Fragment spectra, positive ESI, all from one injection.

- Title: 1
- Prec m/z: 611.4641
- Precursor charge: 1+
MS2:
Mz = 67.0542, h = 14, annotation = C5H7+
Mz = 69.0698, h = 8, annotation = C5H9+
Mz = 81.0697, h = 24, annotation = C6H9+
Mz = 95.0490, h = 13, annotation = C6H7O+
Mz = 95.0853, h = 25, annotation = C7H11+
Mz = 105.0698, h = 8, annotation = C8H9+
Mz = 107.0854, h = 17, annotation = C8H11+
Mz = 109.1010, h = 100, annotation = C8H13+
Mz = 119.0853, h = 15, annotation = C9H11+
Mz = 121.1009, h = 15
Mz = 123.0438, h = 25, annotation = C7H7O2+
Mz = 133.1009, h = 14, annotation = C10H13+
Mz = 135.1165, h = 12, annotation = C10H15+
Mz = 141.0542, h = 17, annotation = C7H9O3+
Mz = 145.1009, h = 14, annotation = C11H13+
Mz = 147.1165, h = 19, annotation = C11H15+
Mz = 187.1479, h = 14, annotation = C14H19+
Mz = 189.1634, h = 17, annotation = C14H21+
Mz = 201.1631, h = 9, annotation = C15H21+
Mz = 221.1164, h = 13, annotation = C13H17O3+
Mz = 247.1324, h = 13, annotation = C15H19O3+
Mz = 293.1883, h = 8
Mz = 311.1999, h = 21, annotation = C21H27O2+
Mz = 329.2101, h = 73, annotation = C21H29O3+
Mz = 330.2129, h = 9
Mz = 331.2259, h = 9, annotation = C21H31O3+
Mz = 349.2371, h = 10, annotation = C21H33O4+
Mz = 611.4680, h = 22, annotation = C39H63O5+ precursor
Annotation: Tentative composition C39H63O5+. This ion alone may not settle the call. RT = 10.5 min

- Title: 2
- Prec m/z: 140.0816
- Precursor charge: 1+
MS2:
Mz = 56.0496, h = 5, annotation = C3H6N+ loss of C3H4N2O
Mz = 57.0449, h = 4, annotation = C2H5N2+ loss of C4H5NO
Mz = 57.9349, h = 5
Mz = 58.0289, h = 15, annotation = C2H4NO+ loss of C4H6N2
Mz = 58.0653, h = 5, annotation = C3H8N+ loss of C3H2N2O
Mz = 70.0650, h = 6, annotation = C4H8N+ loss of C2H2N2O
Mz = 71.0603, h = 4, annotation = C3H7N2+ loss of C3H3NO
Mz = 81.0445, h = 2
Mz = 82.0650, h = 3
Mz = 85.0759, h = 4, annotation = C4H9N2+ loss of C2HNO
Mz = 95.0602, h = 7, annotation = C5H7N2+ loss of CH3NO
Mz = 97.0760, h = 8, annotation = C5H9N2+ loss of HNCO
Mz = 98.0711, h = 100, annotation = C4H8N3+ loss of C2H2O
Mz = 98.0962, h = 6
Mz = 99.0551, h = 28, annotation = C4H7N2O+ loss of C2H3N
Mz = 99.0915, h = 4
Mz = 111.0916, h = 4
Mz = 112.0864, h = 8, annotation = C5H10N3+ loss of CO
Mz = 113.0708, h = 2
Mz = 116.9717, h = 31
Mz = 122.0711, h = 59, annotation = C6H8N3+ loss of H2O
Mz = 123.0914, h = 7
Mz = 140.0815, h = 86, annotation = C6H10N3O+ precursor
Annotation: Likely formula C6H9N3O ([M+H]+, ion C6H10N3O+). RT = 10.7 min

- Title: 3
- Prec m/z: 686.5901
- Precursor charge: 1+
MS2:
Mz = 57.0701, h = 19, annotation = C4H9+
Mz = 67.0542, h = 21, annotation = C5H7+
Mz = 69.0698, h = 33, annotation = C5H9+
Mz = 71.0491, h = 18, annotation = C4H7O+
Mz = 81.0697, h = 38, annotation = C6H9+
Mz = 83.0854, h = 32, annotation = C6H11+
Mz = 95.0854, h = 40, annotation = C7H11+
Mz = 97.1011, h = 27, annotation = C7H13+
Mz = 100.1118, h = 29
Mz = 109.1009, h = 36, annotation = C8H13+
Mz = 121.1012, h = 17
Mz = 123.1166, h = 15, annotation = C9H15+
Mz = 135.1164, h = 14, annotation = C10H15+
Mz = 196.1330, h = 28, annotation = C11H18NO2+
Mz = 210.1484, h = 74, annotation = C12H20NO2+
Mz = 211.1515, h = 25
Mz = 214.1427, h = 14, annotation = C11H20NO3+
Mz = 228.1590, h = 36, annotation = C12H22NO3+
Mz = 229.1630, h = 14
Mz = 245.2268, h = 14, annotation = C18H29+
Mz = 263.2363, h = 14, annotation = C18H31O+
Mz = 337.2726, h = 20, annotation = C21H37O3+
Mz = 339.2883, h = 100, annotation = C21H39O3+
Mz = 340.2897, h = 14
Mz = 355.2829, h = 55, annotation = C21H39O4+
Mz = 601.5198, h = 19, annotation = C39H69O4+ loss of CH11NO3
Mz = 619.5278, h = 69, annotation = C39H71O5+ loss of CH9NO2
Mz = 669.4455, h = 25
Annotation: Tentative composition C40H80NO7+. RT = 10.7 min

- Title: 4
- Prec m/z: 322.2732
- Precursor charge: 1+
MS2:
Mz = 60.0446, h = 2
Mz = 62.0602, h = 100, annotation = C2H8NO+
Mz = 67.0543, h = 6, annotation = C5H7+
Mz = 69.0699, h = 3
Mz = 79.0540, h = 3
Mz = 81.0697, h = 9, annotation = C6H9+
Mz = 93.0697, h = 5, annotation = C7H9+
Mz = 95.0853, h = 10, annotation = C7H11+
Mz = 107.0854, h = 4, annotation = C8H11+
Mz = 109.1010, h = 5, annotation = C8H13+
Mz = 119.0852, h = 2
Mz = 121.1010, h = 6
Mz = 123.0800, h = 3
Mz = 123.1167, h = 2
Mz = 131.0851, h = 2
Mz = 135.1168, h = 3
Mz = 145.1009, h = 2
Mz = 149.1323, h = 3
Mz = 161.1321, h = 3
Mz = 163.1477, h = 2
Mz = 177.1635, h = 2
Mz = 179.1427, h = 14, annotation = C12H19O+
Mz = 180.1463, h = 4
Mz = 243.2100, h = 5, annotation = C18H27+ loss of C2H9NO2
Mz = 261.2206, h = 7, annotation = C18H29O+ loss of C2H7NO
Mz = 265.1784, h = 2
Mz = 304.2634, h = 3
Mz = 322.2742, h = 26, annotation = C20H36NO2+ precursor
Annotation: Tentatively the lipid NAE 18:3 (C20H35NO2, [M+H]+). RT = 10.5 min

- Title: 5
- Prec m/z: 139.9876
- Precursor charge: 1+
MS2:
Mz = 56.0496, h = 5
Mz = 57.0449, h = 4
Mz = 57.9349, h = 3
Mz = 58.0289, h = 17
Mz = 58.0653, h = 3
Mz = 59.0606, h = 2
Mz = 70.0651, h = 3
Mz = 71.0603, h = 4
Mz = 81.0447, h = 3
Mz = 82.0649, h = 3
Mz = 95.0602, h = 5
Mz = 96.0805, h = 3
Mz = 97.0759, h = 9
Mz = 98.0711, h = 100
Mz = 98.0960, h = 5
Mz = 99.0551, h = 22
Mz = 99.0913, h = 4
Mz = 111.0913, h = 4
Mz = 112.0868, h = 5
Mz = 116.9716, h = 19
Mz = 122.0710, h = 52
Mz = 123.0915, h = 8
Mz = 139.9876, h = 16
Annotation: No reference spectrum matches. No formula scored well. RT = 10.7 min

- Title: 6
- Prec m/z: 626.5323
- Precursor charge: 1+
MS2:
Mz = 57.0701, h = 25, annotation = C4H9+
Mz = 67.0542, h = 29, annotation = C5H7+
Mz = 69.0699, h = 22, annotation = C5H9+
Mz = 71.0854, h = 32, annotation = C5H11+
Mz = 81.0697, h = 62, annotation = C6H9+
Mz = 83.0854, h = 20, annotation = C6H11+
Mz = 85.1010, h = 16, annotation = C6H13+
Mz = 93.0697, h = 23, annotation = C7H9+
Mz = 95.0489, h = 13, annotation = C6H7O+
Mz = 95.0853, h = 67, annotation = C7H11+
Mz = 97.1011, h = 17, annotation = C7H13+
Mz = 99.0802, h = 16, annotation = C6H11O+
Mz = 107.0854, h = 28, annotation = C8H11+
Mz = 109.1010, h = 45, annotation = C8H13+
Mz = 119.0854, h = 13, annotation = C9H11+
Mz = 121.1010, h = 29
Mz = 123.0437, h = 41, annotation = C7H7O2+
Mz = 123.1166, h = 14, annotation = C9H15+
Mz = 135.1165, h = 26, annotation = C10H15+
Mz = 147.1165, h = 15, annotation = C11H15+
Mz = 149.1322, h = 12, annotation = C11H17+
Mz = 261.2205, h = 20, annotation = C18H29O+
Mz = 279.2311, h = 22, annotation = C18H31O2+
Mz = 313.2729, h = 100, annotation = C19H37O3+
Mz = 344.2552, h = 54
Mz = 353.2676, h = 32, annotation = C21H37O4+
Mz = 591.4969, h = 47, annotation = C37H67O5+ loss of H2O + NH3
Mz = 592.4991, h = 12
Annotation: Likely formula C37H68O6 ([M+NH4]+, ion C37H72NO6+). Likely class: Glycerolipids. RT = 10.5 min

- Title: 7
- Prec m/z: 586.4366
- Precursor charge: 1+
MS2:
Mz = 57.0701, h = 6, annotation = C4H9+
Mz = 109.1009, h = 4
Mz = 282.1609, h = 3
Mz = 306.1244, h = 10, annotation = C16H21NO3P+
Mz = 329.2101, h = 3
Mz = 362.1868, h = 27, annotation = C20H29NO3P+
Mz = 363.1899, h = 3
Mz = 418.2493, h = 49, annotation = C24H37NO3P+
Mz = 419.2526, h = 7
Mz = 474.3117, h = 100, annotation = C28H45NO3P+
Mz = 475.3151, h = 16
Mz = 530.3745, h = 49, annotation = C32H53NO3P+ loss of C4H8
Mz = 531.3777, h = 9
Mz = 586.4363, h = 26, annotation = C36H61NO3P+ precursor
Annotation: Likely formula C36H60NO3P ([M+H]+, ion C36H61NO3P+). Likely class: Benzene and substituted derivatives. RT = 10.6 min.
Candidates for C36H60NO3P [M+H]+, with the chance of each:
CCCCN(CCCC)P(=O)(Oc1ccc(C(C)(C)C)cc1C(C)(C)C)Oc1ccc(C(C)(C)C)cc1C(C)(C)C (in silico) (11%)
CC(C)(C)c1cc(C(C)(C)C)c(OP(N)(=O)Oc2c(C(C)(C)C)cc(C(C)(C)C)cc2C(C)(C)C)c(C(C)(C)C)c1 (in silico) (3%)
none of these (86%)

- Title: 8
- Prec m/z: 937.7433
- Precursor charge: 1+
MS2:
Mz = 67.0542, h = 4, annotation = C5H7+
Mz = 69.0698, h = 4, annotation = C5H9+
Mz = 71.0854, h = 4, annotation = C5H11+
Mz = 79.0542, h = 2, annotation = C6H7+
Mz = 81.0697, h = 9, annotation = C6H9+
Mz = 83.0853, h = 5, annotation = C6H11+
Mz = 93.0697, h = 3, annotation = C7H9+
Mz = 95.0854, h = 8, annotation = C7H11+
Mz = 97.1010, h = 3, annotation = C7H13+
Mz = 107.0851, h = 3, annotation = C8H11+
Mz = 109.1010, h = 5, annotation = C8H13+
Mz = 121.1009, h = 3
Mz = 135.1163, h = 2, annotation = C10H15+
Mz = 149.1321, h = 2, annotation = C11H17+
Mz = 313.2731, h = 10, annotation = C19H37O3+
Mz = 314.2763, h = 6
Mz = 335.2186, h = 6, annotation = C18H32NaO4+
Mz = 337.2340, h = 24, annotation = C18H34NaO4+
Mz = 338.2396, h = 2
Mz = 339.2880, h = 10, annotation = C21H39O3+
Mz = 340.2915, h = 5
Mz = 577.5164, h = 5
Mz = 578.5197, h = 7
Mz = 655.4886, h = 16, annotation = C39H68NaO6+
Mz = 656.4918, h = 4
Mz = 657.5039, h = 10, annotation = C39H70NaO6+
Mz = 658.5115, h = 2
Mz = 937.7443, h = 100, annotation = C57H102NaO8+ precursor
Annotation: Tentative composition C57H102NaO8+. RT = 10.7 min

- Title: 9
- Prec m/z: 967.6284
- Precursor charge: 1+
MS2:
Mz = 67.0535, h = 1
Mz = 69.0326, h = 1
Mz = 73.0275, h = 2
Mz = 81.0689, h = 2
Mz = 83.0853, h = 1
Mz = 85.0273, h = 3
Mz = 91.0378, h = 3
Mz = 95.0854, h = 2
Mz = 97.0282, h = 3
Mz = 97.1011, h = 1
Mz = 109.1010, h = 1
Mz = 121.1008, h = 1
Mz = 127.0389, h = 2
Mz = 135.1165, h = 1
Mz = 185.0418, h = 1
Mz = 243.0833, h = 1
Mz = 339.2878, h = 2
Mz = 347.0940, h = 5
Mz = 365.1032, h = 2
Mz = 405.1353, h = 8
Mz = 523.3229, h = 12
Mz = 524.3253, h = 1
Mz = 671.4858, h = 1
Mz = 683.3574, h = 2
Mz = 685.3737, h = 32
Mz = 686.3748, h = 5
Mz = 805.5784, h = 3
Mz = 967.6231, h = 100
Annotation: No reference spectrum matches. No formula scored well. Losses from the precursor: C6H10O5 to 805.5784. Fragments with one fitting formula: 127.0389 C6H7O3+, 97.0282 C5H5O2+, 95.0854 C7H11+. RT = 10.5 min

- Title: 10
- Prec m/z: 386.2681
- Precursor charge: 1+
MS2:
Mz = 70.0326, h = 8
Mz = 95.0853, h = 6, annotation = C7H11+
Mz = 97.0646, h = 2
Mz = 107.0853, h = 2
Mz = 119.0853, h = 6, annotation = C9H11+
Mz = 121.1010, h = 5
Mz = 170.1172, h = 44, annotation = C9H16NO2+
Mz = 173.1321, h = 27, annotation = C13H17+
Mz = 174.1357, h = 2
Mz = 175.1482, h = 9, annotation = C13H19+
Mz = 182.1173, h = 6, annotation = C10H16NO2+
Mz = 189.1636, h = 7, annotation = C14H21+
Mz = 191.1793, h = 18, annotation = C14H23+
Mz = 196.0963, h = 7, annotation = C10H14NO3+
Mz = 196.1331, h = 25, annotation = C11H18NO2+
Mz = 199.1474, h = 7, annotation = C15H19+
Mz = 214.1069, h = 89
Mz = 215.1099, h = 5
Mz = 217.1578, h = 2
Mz = 247.1659, h = 2
Mz = 311.1865, h = 7
Mz = 331.1310, h = 2
Mz = 357.2183, h = 2
Mz = 358.1894, h = 2
Mz = 358.2745, h = 5, annotation = C23H36NO2+ loss of CO
Mz = 368.2576, h = 58, annotation = C24H34NO2+ loss of H2O
Mz = 369.2620, h = 8
Mz = 386.2677, h = 100, annotation = C24H36NO3+ precursor
Annotation: Likely formula C24H35NO3 ([M+H]+, ion C24H36NO3+). RT = 10.6 min

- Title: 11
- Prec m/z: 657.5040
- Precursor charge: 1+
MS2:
Mz = 55.0544, h = 1, annotation = C4H7+
Mz = 57.0700, h = 1, annotation = C4H9+
Mz = 67.0543, h = 1, annotation = C5H7+
Mz = 69.0699, h = 2, annotation = C5H9+
Mz = 71.0855, h = 1
Mz = 72.0807, h = 14
Mz = 74.0963, h = 1
Mz = 81.0699, h = 2, annotation = C6H9+
Mz = 83.0854, h = 1, annotation = C6H11+
Mz = 95.0854, h = 3, annotation = C7H11+
Mz = 97.1012, h = 1, annotation = C7H13+
Mz = 109.1011, h = 3, annotation = C8H13+
Mz = 121.1008, h = 1
Mz = 179.1423, h = 1, annotation = C12H19O+
Mz = 301.2159, h = 1, annotation = C20H29O2+
Mz = 303.2310, h = 4, annotation = C20H31O2+
Mz = 319.2236, h = 22, annotation = C18H32NaO3+
Mz = 320.2274, h = 2
Mz = 321.2398, h = 3, annotation = C18H34NaO3+
Mz = 329.2101, h = 2, annotation = C21H29O3+
Mz = 330.2150, h = 1
Mz = 337.2733, h = 1, annotation = C21H37O3+
Mz = 339.2890, h = 3, annotation = C21H39O3+
Mz = 375.2498, h = 9, annotation = C21H36NaO4+
Mz = 377.2654, h = 2, annotation = C21H38NaO4+
Mz = 474.3128, h = 2
Mz = 586.4359, h = 1
Mz = 657.5048, h = 100, annotation = C39H70NaO6+ precursor
Annotation: Tentative composition C39H70NaO6+. RT = 10.6 min

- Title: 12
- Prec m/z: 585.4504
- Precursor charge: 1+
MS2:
Mz = 62.0601, h = 29
Mz = 67.0542, h = 11, annotation = C5H7+
Mz = 81.0697, h = 9, annotation = C6H9+
Mz = 95.0489, h = 10, annotation = C6H7O+
Mz = 95.0853, h = 8, annotation = C7H11+
Mz = 105.0696, h = 8, annotation = C8H9+
Mz = 107.0853, h = 10, annotation = C8H11+
Mz = 109.1010, h = 100, annotation = C8H13+
Mz = 119.0853, h = 13, annotation = C9H11+
Mz = 123.0437, h = 11, annotation = C7H7O2+
Mz = 133.1009, h = 10, annotation = C10H13+
Mz = 141.0543, h = 15, annotation = C7H9O3+
Mz = 145.1009, h = 13, annotation = C11H13+
Mz = 147.1165, h = 20, annotation = C11H15+
Mz = 159.1164, h = 8, annotation = C12H15+
Mz = 187.1477, h = 13, annotation = C14H19+
Mz = 189.1633, h = 17, annotation = C14H21+
Mz = 221.1167, h = 8, annotation = C13H17O3+
Mz = 247.1321, h = 14, annotation = C15H19O3+
Mz = 273.1482, h = 10, annotation = C17H21O3+
Mz = 293.1893, h = 11, annotation = C21H25O+
Mz = 304.2626, h = 22
Mz = 306.2783, h = 38
Mz = 307.2827, h = 12
Mz = 311.1997, h = 25, annotation = C21H27O2+
Mz = 324.2887, h = 9
Mz = 329.2102, h = 89, annotation = C21H29O3+
Mz = 330.2135, h = 12
Annotation: Likely formula C37H60O5 ([M+H]+, ion C37H61O5+). RT = 10.5 min

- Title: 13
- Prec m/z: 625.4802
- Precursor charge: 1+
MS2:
Mz = 67.0542, h = 25, annotation = C5H7+
Mz = 69.0698, h = 20, annotation = C5H9+
Mz = 81.0697, h = 68, annotation = C6H9+
Mz = 93.0697, h = 22, annotation = C7H9+
Mz = 95.0490, h = 30, annotation = C6H7O+
Mz = 95.0853, h = 72, annotation = C7H11+
Mz = 107.0853, h = 42, annotation = C8H11+
Mz = 109.1010, h = 56, annotation = C8H13+
Mz = 119.0853, h = 26, annotation = C9H11+
Mz = 121.1010, h = 41
Mz = 123.0438, h = 100, annotation = C7H7O2+
Mz = 135.1165, h = 35, annotation = C10H15+
Mz = 147.1164, h = 17, annotation = C11H15+
Mz = 185.0959, h = 17, annotation = C13H13O+
Mz = 189.1633, h = 18, annotation = C14H21+
Mz = 191.1791, h = 28, annotation = C14H23+
Mz = 203.1061, h = 19, annotation = C13H15O2+
Mz = 225.1270, h = 16, annotation = C16H17O+
Mz = 295.2052, h = 30, annotation = C21H27O+
Mz = 313.2164, h = 27, annotation = C21H29O2+
Mz = 313.2731, h = 29, annotation = C19H37O3+
Mz = 344.2552, h = 20
Mz = 345.2412, h = 21, annotation = C22H33O3+
Mz = 363.2518, h = 51, annotation = C22H35O4+
Mz = 471.4184, h = 22, annotation = C32H55O2+
Mz = 591.4956, h = 18
Mz = 593.4556, h = 20, annotation = C39H61O4+ loss of CH4O
Mz = 625.4807, h = 63, annotation = C40H65O5+ precursor
Annotation: Composition C40H65O5+; not identified further. This scan alone may not settle the call. RT = 10.6 min

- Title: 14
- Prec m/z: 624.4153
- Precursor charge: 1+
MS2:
Mz = 57.0701, h = 15, annotation = C4H9+
Mz = 62.0603, h = 5
Mz = 81.0697, h = 15, annotation = C6H9+
Mz = 83.0852, h = 3
Mz = 95.0489, h = 3
Mz = 95.0854, h = 10, annotation = C7H11+
Mz = 102.0914, h = 7
Mz = 107.0854, h = 5, annotation = C8H11+
Mz = 109.1008, h = 10, annotation = C8H13+
Mz = 121.1009, h = 3
Mz = 123.0440, h = 11
Mz = 123.1167, h = 7, annotation = C9H15+
Mz = 135.1167, h = 6, annotation = C10H15+
Mz = 322.2730, h = 9
Mz = 327.0764, h = 14, annotation = C18H16O4P+
Mz = 363.2513, h = 3
Mz = 367.3567, h = 10
Mz = 383.1395, h = 39, annotation = C22H24O4P+
Mz = 424.4137, h = 21
Mz = 439.2019, h = 64, annotation = C26H32O4P+
Mz = 440.2033, h = 8
Mz = 471.4182, h = 5
Mz = 495.2647, h = 100, annotation = C30H40O4P+
Mz = 496.2687, h = 15
Mz = 551.3271, h = 48, annotation = C34H48O4P+ loss of C4H11N
Mz = 552.3310, h = 10
Mz = 607.3911, h = 42, annotation = C38H56O4P+ loss of NH3
Mz = 608.3906, h = 11
Annotation: Tentative composition C38H59NO4P+. RT = 10.5 min.
Candidates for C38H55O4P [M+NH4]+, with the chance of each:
CC(C)(C)c1ccc(OP(=O)(Oc2ccc(C(C)(C)C)cc2C(C)(C)C)Oc2ccc(C(C)(C)C)cc2C(C)(C)C)cc1 (in silico) (17%)
none of these (83%)

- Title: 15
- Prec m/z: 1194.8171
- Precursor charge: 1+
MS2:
Mz = 83.0489, h = 10, annotation = C5H7O+
Mz = 107.0489, h = 18, annotation = C7H7O+
Mz = 149.0593, h = 12, annotation = C9H9O2+
Mz = 163.1113, h = 37, annotation = C11H15O+
Mz = 205.1218, h = 13, annotation = C13H17O2+
Mz = 219.1737, h = 98, annotation = C15H23O+
Mz = 220.1770, h = 6
Mz = 415.1737, h = 14, annotation = C23H27O7+
Mz = 471.2361, h = 6, annotation = C27H35O7+
Mz = 527.2989, h = 4
Mz = 563.2252, h = 100
Mz = 564.2286, h = 13
Mz = 619.2872, h = 55
Mz = 620.2906, h = 8
Mz = 675.3491, h = 53, annotation = C40H51O9+
Mz = 676.3526, h = 9
Mz = 711.2762, h = 7
Mz = 729.2875, h = 40, annotation = C41H45O12+
Mz = 730.2911, h = 6
Mz = 731.4120, h = 55, annotation = C44H59O9+
Mz = 732.4156, h = 10
Mz = 785.3490, h = 26, annotation = C45H53O12+
Mz = 786.3511, h = 4
Mz = 787.4744, h = 16, annotation = C48H67O9+
Mz = 841.4110, h = 14, annotation = C49H61O12+
Mz = 843.5358, h = 13
Mz = 897.4735, h = 5, annotation = C53H69O12+
Mz = 899.5988, h = 12, annotation = C56H83O9+
Annotation: Tentative composition C73H112NO12+. RT = 10.6 min

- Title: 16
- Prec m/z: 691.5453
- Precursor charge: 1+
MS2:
Mz = 67.0542, h = 1, annotation = C5H7+
Mz = 69.0696, h = 2, annotation = C5H9+
Mz = 70.0711, h = 2
Mz = 71.0855, h = 1, annotation = C5H11+
Mz = 81.0698, h = 1, annotation = C6H9+
Mz = 83.0854, h = 2, annotation = C6H11+
Mz = 93.0696, h = 1
Mz = 95.0853, h = 3, annotation = C7H11+
Mz = 97.1009, h = 1
Mz = 109.1007, h = 1, annotation = C8H13+
Mz = 121.1009, h = 1
Mz = 339.2879, h = 3, annotation = C21H39O3+
Mz = 353.2652, h = 27, annotation = C19H38NaO4+
Mz = 354.2699, h = 3
Mz = 409.2910, h = 11, annotation = C22H42NaO5+
Mz = 410.2939, h = 1
Mz = 691.5449, h = 100, annotation = C40H76NaO7+ precursor
Annotation: Likely formula C40H76O7 ([M+Na]+, ion C40H76NaO7+). This ion alone may not settle the call. RT = 10.7 min

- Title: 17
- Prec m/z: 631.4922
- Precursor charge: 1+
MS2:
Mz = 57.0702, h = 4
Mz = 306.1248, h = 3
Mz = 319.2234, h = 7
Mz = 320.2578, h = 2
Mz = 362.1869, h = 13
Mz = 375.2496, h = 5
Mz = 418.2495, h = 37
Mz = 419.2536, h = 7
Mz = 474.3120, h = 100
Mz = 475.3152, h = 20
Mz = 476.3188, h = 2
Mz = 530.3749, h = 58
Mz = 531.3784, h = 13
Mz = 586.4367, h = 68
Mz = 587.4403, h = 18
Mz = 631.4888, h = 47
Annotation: Tentative composition C37H68NaO6+. This scan alone may not settle the call. Much of the strong signal is not assigned to this ion. RT = 10.6 min

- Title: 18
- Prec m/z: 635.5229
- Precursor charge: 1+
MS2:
Mz = 55.0544, h = 23, annotation = C4H7+
Mz = 57.0701, h = 33, annotation = C4H9+
Mz = 67.0542, h = 67, annotation = C5H7+
Mz = 69.0698, h = 46, annotation = C5H9+
Mz = 71.0855, h = 33, annotation = C5H11+
Mz = 81.0697, h = 91, annotation = C6H9+
Mz = 83.0853, h = 39, annotation = C6H11+
Mz = 93.0698, h = 29, annotation = C7H9+
Mz = 95.0853, h = 100, annotation = C7H11+
Mz = 97.1010, h = 36, annotation = C7H13+
Mz = 107.0853, h = 28, annotation = C8H11+
Mz = 109.1010, h = 53, annotation = C8H13+
Mz = 121.1009, h = 34
Mz = 123.1166, h = 29, annotation = C9H15+
Mz = 133.1009, h = 19, annotation = C10H13+
Mz = 135.1165, h = 30, annotation = C10H15+
Mz = 147.1163, h = 22, annotation = C11H15+
Mz = 149.1321, h = 20, annotation = C11H17+
Mz = 183.1376, h = 35, annotation = C11H19O2+
Mz = 245.2256, h = 28, annotation = C18H29+
Mz = 263.2364, h = 35, annotation = C18H31O+
Mz = 279.2309, h = 25, annotation = C18H31O2+
Mz = 306.2784, h = 23
Mz = 337.2729, h = 57, annotation = C21H37O3+
Mz = 339.2883, h = 66, annotation = C21H39O3+
Mz = 353.2678, h = 29, annotation = C21H37O4+
Mz = 617.5115, h = 65, annotation = C39H69O5+ loss of H2O
Mz = 635.5321, h = 22
Annotation: Tentative composition C39H71O6+. RT = 10.6 min

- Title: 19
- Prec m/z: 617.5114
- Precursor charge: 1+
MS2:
Mz = 55.0544, h = 13, annotation = C4H7+
Mz = 57.0701, h = 12, annotation = C4H9+
Mz = 67.0542, h = 36, annotation = C5H7+
Mz = 69.0699, h = 32, annotation = C5H9+
Mz = 71.0855, h = 17, annotation = C5H11+
Mz = 79.0541, h = 10, annotation = C6H7+
Mz = 81.0698, h = 48, annotation = C6H9+
Mz = 83.0854, h = 26, annotation = C6H11+
Mz = 93.0698, h = 22, annotation = C7H9+
Mz = 95.0854, h = 48, annotation = C7H11+
Mz = 97.1011, h = 16, annotation = C7H13+
Mz = 99.0803, h = 12, annotation = C6H11O+
Mz = 107.0854, h = 15, annotation = C8H11+
Mz = 109.1010, h = 32, annotation = C8H13+
Mz = 121.1010, h = 22
Mz = 123.1165, h = 14, annotation = C9H15+
Mz = 135.1166, h = 23, annotation = C10H15+
Mz = 137.1323, h = 7, annotation = C10H17+
Mz = 147.1164, h = 11, annotation = C11H15+
Mz = 149.1322, h = 12, annotation = C11H17+
Mz = 153.1270, h = 14, annotation = C10H17O+
Mz = 163.1479, h = 8, annotation = C12H19+
Mz = 183.1376, h = 12, annotation = C11H19O2+
Mz = 251.2362, h = 8, annotation = C17H31O+
Mz = 261.2211, h = 11, annotation = C18H29O+
Mz = 279.2312, h = 21, annotation = C18H31O2+
Mz = 339.2889, h = 9, annotation = C21H39O3+
Mz = 617.5107, h = 100, annotation = C39H69O5+ precursor
Annotation: Tentative composition C39H69O5+. RT = 10.6 min

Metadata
Organism: Alternaria
Instrument: Q Exactive
Run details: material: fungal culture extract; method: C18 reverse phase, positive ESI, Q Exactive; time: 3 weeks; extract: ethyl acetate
Data set: Chemical and Genetic Fungal Diversity
